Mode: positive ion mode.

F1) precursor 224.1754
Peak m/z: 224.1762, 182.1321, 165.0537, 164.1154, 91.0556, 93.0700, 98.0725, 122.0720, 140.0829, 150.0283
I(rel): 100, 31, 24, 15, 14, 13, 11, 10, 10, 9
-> Low-mass fragments fit 93.0700 C7H9+, 91.0556 C7H7+. Elutes at 1072 s.

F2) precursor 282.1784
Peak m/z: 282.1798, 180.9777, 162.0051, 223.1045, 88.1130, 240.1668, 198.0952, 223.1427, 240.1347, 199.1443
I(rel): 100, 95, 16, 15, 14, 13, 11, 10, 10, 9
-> Low-mass fragments fit 88.1130 C5H14N+. Elutes at 1183 s.

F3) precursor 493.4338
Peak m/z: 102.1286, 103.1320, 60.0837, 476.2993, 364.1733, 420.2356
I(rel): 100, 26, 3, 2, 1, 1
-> Candidate ion formulas, none certain: C30H57N2O3+ (score 0.22, explains 49%). Low-mass fragments fit 102.1286 C6H16N+. Elutes at 755 s.

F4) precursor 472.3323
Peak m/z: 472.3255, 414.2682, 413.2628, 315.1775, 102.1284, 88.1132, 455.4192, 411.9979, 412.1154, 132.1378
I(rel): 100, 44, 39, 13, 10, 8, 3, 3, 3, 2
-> Precursor loses C3H9N to 413.2628. Low-mass fragments fit 132.1378 C7H18NO+, 102.1284 C6H16N+, 88.1132 C5H14N+. Elutes at 1048 s.

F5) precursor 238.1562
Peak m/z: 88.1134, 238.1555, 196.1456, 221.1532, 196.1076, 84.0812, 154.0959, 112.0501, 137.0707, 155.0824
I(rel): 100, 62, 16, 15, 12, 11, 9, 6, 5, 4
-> Candidate ion formulas, none certain: C10H25NO3P+ (score 0.26, explains 55%); C17H20N+ (score 0.14, explains 29%). Precursor loses C2H2O to 196.1456. Low-mass fragments fit 88.1134 C5H14N+, 84.0812 C5H10N+. Elutes at 912 s.

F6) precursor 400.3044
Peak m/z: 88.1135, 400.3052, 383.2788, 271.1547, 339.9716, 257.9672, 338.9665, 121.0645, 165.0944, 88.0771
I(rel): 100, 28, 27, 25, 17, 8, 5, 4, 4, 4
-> Best ion formula, uncertain: C22H42NO5+. The call may need more than this one scan. Elutes at 1174 s.

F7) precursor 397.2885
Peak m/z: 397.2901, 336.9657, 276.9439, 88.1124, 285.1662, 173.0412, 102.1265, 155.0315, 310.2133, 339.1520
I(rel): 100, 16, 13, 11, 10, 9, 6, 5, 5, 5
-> Low-mass fragments fit 102.1265 C6H16N+, 88.1124 C5H14N+. Elutes at 825 s.

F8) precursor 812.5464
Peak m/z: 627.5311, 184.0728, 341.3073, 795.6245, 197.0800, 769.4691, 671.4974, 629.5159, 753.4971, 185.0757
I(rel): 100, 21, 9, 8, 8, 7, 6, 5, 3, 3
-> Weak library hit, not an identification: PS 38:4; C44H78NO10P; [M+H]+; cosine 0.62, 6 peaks. Elutes at 952 s.

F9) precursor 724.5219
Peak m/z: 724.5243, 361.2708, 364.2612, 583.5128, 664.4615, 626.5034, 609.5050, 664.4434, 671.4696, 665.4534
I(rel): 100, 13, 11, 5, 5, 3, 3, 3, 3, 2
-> Best ion formula, uncertain: C41H75NO7P+. Elutes at 896 s.
Assigned peaks: 583.5128 C39H67O3+ (loss of C2H8NO4P); 665.4534 C38H66O7P+ (loss of C3H9N); 724.5243 C41H75NO7P+ (precursor)

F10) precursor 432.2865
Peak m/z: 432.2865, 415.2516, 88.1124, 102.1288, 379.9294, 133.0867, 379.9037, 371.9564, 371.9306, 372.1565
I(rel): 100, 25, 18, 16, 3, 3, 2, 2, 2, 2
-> Low-mass fragments fit 102.1288 C6H16N+, 88.1124 C5H14N+. Elutes at 828 s.

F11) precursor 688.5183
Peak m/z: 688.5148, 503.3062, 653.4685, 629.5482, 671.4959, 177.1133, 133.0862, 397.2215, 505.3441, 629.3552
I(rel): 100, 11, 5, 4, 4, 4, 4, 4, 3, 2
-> Best ion formula, uncertain: C34H74NO12+. Elutes at 965 s.

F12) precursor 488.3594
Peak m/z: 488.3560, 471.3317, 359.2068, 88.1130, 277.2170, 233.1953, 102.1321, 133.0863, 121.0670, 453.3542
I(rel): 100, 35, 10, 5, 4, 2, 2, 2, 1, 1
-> [M+NH4]+ of C26H46O7; a weak lead is CC(C)(C)CC(C)(C)c1ccc(OCCOCCOCCOCCOCCOCCO)cc1 or something close to it. Likely class: Benzene and substituted derivatives. Elutes at 794 s.
Assigned peaks: 359.2068 C18H31O7+ (loss of C8H19N); 471.3317 C26H47O7+ (loss of NH3); 488.3560 C26H50NO7+ (precursor)
Possible structures for C26H46O7 [M+NH4]+ (probability): 0.45 CC(C)(C)CC(C)(C)c1ccc(OCCOCCOCCOCCOCCOCCO)cc1; 0.55 not listed

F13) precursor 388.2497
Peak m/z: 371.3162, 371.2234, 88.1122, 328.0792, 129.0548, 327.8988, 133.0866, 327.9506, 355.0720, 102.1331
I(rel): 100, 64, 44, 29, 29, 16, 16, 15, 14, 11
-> Precursor loses NH3 to 371.2234. Low-mass fragments fit 88.1122 C5H14N+. Elutes at 982 s.

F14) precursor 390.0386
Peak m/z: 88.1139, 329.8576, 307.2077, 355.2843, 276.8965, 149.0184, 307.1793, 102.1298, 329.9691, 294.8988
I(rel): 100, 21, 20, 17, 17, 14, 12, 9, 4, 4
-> Likely inorganic or metal-containing ion. This scan alone may not settle the call. Elutes at 802 s.

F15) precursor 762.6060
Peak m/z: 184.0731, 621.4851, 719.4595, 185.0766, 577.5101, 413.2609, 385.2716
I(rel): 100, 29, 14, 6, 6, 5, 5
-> Tentatively the lipid SM 36:2;O3 (C41H81N2O7P, [M+NH4]+). Elutes at 875 s.
Assigned peaks: 577.5101 C32H70N2O4P+ (loss of C9H15NO3); 621.4851 C34H70O7P+ (loss of C7H15N3)

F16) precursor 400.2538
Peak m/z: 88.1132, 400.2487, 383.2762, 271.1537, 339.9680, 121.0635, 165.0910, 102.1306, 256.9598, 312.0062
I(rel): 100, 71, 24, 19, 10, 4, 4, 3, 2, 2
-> Candidate ion formulas, none certain: C17H38NO9+ (score 0.14, explains 47%). Low-mass fragments fit 88.1132 C5H14N+. Elutes at 1001 s.

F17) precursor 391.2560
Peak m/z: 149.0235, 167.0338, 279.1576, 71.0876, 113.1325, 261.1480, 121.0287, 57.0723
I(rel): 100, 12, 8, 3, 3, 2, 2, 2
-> Candidate ion formulas, none certain: C22H35N2O4+ (score 0.26, explains 88%). Elutes at 1041 s.

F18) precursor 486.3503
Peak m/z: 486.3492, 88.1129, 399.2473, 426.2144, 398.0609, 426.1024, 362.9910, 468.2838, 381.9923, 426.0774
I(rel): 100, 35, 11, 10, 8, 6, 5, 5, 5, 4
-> Low-mass fragments fit 88.1129 C5H14N+. Elutes at 984 s.

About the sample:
Organism or sample type: Mus musculus
Material: kidney
Enos background: +/+
Genotype: db/m
Health: control
Dataset: Metabolomics Workbench ST000672 - GNPS - Diabetic Microvascular Plasma/Tissue Comparison (part II)
Keywords: Metabolomics Workbench, ST000672, MS analysis
